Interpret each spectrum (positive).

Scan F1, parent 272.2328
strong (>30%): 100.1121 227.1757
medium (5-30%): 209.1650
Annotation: By mass alone: 100.1121 C6H14N+. RT = 3.0 min

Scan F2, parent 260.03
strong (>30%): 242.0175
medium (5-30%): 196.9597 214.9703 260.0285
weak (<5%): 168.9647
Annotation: Unassigned. RT = 3.0 min

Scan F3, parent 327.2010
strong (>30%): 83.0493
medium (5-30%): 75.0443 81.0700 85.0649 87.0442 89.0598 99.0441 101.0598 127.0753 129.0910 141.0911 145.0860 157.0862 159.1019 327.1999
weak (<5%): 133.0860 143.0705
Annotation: By mass alone: 159.1019 C8H15O3+, 157.0862 C8H13O3+, 89.0598 C4H9O2+, 87.0442 C4H7O2+, 81.0700 C6H9+, 75.0443 C3H7O2+. RT = 3.0 min

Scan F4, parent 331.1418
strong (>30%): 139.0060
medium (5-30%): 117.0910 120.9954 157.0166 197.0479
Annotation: No confident match or formula. RT = 3.0 min

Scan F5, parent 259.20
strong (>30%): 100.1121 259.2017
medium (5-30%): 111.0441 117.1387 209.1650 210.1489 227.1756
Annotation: By mass alone: 117.1387 C6H17N2+, 100.1121 C6H14N+. RT = 3.0 min

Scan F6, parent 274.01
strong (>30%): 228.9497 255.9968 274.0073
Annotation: Unknown. RT = 3.1 min

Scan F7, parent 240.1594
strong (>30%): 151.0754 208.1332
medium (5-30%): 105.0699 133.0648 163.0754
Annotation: By mass alone: 105.0699 C8H9+. RT = 3.1 min

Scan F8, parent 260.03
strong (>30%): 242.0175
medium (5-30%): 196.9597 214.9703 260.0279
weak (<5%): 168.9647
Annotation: Unknown. RT = 3.1 min

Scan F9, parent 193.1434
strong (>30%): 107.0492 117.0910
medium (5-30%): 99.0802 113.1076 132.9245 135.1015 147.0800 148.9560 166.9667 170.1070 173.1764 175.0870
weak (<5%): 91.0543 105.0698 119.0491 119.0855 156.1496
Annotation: By mass alone: 135.1015 C6H15O3+, 113.1076 C6H13N2+. RT = 3.1 min

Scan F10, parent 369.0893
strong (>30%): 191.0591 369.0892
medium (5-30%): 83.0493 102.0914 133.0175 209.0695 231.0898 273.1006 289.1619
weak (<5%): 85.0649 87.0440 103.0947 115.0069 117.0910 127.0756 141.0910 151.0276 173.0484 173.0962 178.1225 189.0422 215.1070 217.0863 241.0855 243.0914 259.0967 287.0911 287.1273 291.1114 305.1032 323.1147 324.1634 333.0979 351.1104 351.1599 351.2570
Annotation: Reads as metal adduct ion. Confidence 0.53. RT = 3.1 min

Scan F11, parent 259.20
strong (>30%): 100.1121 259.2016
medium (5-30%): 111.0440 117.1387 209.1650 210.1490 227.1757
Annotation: By mass alone: 117.1387 C6H17N2+, 100.1121 C6H14N+. RT = 3.1 min

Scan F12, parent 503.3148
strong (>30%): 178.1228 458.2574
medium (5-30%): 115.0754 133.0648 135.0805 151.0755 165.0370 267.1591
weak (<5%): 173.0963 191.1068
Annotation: No annotation. RT = 3.2 min

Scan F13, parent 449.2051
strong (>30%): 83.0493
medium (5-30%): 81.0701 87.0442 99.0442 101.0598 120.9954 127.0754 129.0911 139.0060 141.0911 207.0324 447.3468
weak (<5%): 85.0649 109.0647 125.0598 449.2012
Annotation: By mass alone: 87.0442 C4H7O2+, 81.0701 C6H9+. RT = 3.2 min

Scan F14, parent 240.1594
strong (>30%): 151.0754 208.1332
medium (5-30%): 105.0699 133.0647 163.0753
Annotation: By mass alone: 105.0699 C8H9+. RT = 3.2 min

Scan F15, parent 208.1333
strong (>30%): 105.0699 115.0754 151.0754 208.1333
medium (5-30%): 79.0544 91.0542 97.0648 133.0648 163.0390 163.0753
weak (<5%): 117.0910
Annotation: By mass alone: 105.0699 C8H9+, 91.0542 C7H7+, 79.0544 C6H7+. RT = 3.2 min

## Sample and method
Source given for the study: environmental samples
Instrument: Q Exactive
Preparation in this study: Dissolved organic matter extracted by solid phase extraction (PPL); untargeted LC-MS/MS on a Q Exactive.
Run details: setting: coral reef incubation experiment; material: coral reef dissolved organic matter (PPL extract); extract: solid phase extraction PPL
Data set: Coral reef DOM - REACTOME Hawaii 2017
Tags: Coral, Incubation, Marine DOM
